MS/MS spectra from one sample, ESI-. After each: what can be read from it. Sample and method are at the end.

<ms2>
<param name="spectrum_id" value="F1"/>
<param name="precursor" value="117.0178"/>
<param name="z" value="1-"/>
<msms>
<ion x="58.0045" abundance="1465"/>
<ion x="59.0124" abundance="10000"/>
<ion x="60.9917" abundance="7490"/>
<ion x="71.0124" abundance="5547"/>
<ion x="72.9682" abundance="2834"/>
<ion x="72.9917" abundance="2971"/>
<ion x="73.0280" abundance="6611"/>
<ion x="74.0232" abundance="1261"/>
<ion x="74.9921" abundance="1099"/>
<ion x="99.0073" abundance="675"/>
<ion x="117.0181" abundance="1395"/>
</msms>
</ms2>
Mass differences fit CO2 to 73.0280, CH2O2 to 71.0124. It comes off at 382 s. Collision energy 35.

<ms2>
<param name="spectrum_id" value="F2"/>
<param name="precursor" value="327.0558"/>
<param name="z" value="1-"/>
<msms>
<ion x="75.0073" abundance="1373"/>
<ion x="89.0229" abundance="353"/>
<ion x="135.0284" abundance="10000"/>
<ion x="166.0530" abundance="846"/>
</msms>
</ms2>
Tentative formulas, best first: C11H11N4O8- (score 0.14, explains 91%). It comes off at 382 s. Collision energy 35.

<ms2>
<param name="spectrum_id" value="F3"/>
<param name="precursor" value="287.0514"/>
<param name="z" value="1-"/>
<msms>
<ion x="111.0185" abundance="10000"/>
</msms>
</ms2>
Best ion formula, uncertain: C10H11N2O8-. It comes off at 385 s. Collision energy 35.

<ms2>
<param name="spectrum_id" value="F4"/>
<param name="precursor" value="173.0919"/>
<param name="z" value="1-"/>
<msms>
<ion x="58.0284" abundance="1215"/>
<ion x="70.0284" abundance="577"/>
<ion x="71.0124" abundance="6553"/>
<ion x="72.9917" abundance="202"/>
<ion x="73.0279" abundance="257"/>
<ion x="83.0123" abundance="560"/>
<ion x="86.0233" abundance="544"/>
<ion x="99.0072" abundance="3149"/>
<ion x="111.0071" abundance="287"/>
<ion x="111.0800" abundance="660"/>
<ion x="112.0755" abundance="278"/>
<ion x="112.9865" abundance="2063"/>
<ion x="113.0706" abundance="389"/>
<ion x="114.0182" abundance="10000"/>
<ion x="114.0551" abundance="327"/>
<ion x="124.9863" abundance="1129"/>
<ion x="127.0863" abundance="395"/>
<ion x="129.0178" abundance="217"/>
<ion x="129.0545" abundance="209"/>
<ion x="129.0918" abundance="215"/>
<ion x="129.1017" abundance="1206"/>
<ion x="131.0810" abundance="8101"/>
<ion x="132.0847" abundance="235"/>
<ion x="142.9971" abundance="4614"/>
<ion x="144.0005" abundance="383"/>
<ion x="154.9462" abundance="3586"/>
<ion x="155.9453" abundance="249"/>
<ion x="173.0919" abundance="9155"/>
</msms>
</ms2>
Mass differences fit C2H2O to 131.0810, C3H9N to 114.0182. Composition C7H13N2O3-; not identified further. A better scan would help confirm this. The spectrum may be mixed. It comes off at 385 s. Collision energy 35.

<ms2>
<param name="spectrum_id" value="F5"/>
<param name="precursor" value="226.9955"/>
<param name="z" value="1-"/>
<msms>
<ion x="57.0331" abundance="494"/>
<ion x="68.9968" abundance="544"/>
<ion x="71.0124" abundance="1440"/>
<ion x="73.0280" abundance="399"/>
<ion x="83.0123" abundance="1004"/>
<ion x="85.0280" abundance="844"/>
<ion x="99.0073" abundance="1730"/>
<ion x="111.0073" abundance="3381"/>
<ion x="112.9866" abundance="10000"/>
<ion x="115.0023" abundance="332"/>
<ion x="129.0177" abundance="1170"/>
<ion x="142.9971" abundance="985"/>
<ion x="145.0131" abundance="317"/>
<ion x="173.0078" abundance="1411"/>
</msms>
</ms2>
Best ion formula, uncertain: C6H8ClO7-. This ion alone may not settle the call. It comes off at 388 s. Collision energy 35.

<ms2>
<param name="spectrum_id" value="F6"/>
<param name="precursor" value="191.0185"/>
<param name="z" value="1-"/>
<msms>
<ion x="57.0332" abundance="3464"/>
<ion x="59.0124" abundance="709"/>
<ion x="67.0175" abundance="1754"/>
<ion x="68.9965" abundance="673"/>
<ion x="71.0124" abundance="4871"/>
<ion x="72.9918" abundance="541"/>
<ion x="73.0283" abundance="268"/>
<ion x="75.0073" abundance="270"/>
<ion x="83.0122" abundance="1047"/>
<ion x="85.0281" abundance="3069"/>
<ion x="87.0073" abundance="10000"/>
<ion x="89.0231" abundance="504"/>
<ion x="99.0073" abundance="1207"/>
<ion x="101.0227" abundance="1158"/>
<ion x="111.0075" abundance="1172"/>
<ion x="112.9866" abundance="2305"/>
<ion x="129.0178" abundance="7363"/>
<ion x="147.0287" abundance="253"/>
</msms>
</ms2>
Composition C6H7O7-; not identified further. It comes off at 391 s. Collision energy 35.

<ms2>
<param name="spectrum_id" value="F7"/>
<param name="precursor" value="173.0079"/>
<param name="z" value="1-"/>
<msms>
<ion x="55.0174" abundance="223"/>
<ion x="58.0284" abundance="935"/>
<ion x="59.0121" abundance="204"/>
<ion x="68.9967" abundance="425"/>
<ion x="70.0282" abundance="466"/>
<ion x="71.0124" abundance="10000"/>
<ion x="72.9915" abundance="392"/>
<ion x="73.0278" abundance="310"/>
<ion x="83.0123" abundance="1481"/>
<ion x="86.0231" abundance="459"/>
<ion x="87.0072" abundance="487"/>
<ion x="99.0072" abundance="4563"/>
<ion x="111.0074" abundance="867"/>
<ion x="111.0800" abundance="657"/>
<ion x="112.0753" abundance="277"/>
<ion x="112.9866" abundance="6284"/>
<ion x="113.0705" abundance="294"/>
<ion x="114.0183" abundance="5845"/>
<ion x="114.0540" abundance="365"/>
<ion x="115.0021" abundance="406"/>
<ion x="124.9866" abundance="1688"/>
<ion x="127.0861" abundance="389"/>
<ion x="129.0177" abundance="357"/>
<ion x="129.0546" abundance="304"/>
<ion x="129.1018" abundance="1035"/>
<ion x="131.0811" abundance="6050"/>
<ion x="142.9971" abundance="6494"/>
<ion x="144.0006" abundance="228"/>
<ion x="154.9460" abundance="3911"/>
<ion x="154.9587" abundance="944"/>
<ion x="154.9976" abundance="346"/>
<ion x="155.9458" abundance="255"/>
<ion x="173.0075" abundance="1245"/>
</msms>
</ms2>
Mass differences fit CH2O to 142.9971, C2H4O2 to 112.9866, C2H2O3 to 99.0072. Composition C6H5O6-; not identified further. A better scan would help confirm this. It comes off at 391 s. Collision energy 35.

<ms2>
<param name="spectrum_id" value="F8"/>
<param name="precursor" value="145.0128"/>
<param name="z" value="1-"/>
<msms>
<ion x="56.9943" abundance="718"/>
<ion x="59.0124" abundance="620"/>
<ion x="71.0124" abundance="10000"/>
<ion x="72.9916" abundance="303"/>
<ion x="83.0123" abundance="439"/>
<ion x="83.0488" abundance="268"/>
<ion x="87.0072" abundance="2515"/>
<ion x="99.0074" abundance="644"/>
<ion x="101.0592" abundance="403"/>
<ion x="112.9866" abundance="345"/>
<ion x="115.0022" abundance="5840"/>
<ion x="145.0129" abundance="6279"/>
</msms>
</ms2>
Mass differences fit CH2O to 115.0022, C2H2O3 to 71.0124. It comes off at 395 s. Collision energy 35.

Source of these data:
Organism or sample type: Mus musculus
Instrument: Thermo Q Exactive Orbitrap
Study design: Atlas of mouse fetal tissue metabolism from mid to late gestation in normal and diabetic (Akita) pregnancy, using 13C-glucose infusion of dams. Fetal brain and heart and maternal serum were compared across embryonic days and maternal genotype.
Genotype: Akita diabetic dam
Time: embryonic day 15
Material: fetal brain
Health: diabetic pregnancy (hyperglycemic)
Treatment: 13C-glucose infusion of dam for 3 hours
Project: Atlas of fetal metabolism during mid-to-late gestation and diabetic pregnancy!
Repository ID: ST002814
